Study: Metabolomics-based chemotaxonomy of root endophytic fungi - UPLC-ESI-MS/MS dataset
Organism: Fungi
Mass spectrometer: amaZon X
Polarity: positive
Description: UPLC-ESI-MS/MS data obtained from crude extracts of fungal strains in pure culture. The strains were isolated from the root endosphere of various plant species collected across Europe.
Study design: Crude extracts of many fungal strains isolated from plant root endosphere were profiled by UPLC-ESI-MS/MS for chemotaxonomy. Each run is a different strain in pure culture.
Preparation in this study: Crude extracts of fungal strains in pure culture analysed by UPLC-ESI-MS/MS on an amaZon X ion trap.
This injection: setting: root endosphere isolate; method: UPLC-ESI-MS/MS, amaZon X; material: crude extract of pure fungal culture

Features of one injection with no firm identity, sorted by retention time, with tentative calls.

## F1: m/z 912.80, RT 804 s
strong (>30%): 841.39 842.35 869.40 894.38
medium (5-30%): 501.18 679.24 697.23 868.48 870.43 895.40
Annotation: Ion formula probably C58H106NO6+.

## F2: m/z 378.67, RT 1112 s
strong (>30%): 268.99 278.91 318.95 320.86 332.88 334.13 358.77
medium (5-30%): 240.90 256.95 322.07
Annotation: Reads as inorganic or metal-containing ion.

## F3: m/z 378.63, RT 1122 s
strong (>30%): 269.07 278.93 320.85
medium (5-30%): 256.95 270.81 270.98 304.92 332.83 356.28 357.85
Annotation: Reads as inorganic or metal-containing ion.

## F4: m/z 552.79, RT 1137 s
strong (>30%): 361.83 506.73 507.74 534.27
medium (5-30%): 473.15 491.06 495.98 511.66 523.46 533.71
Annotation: Reads as inorganic or metal-containing ion.
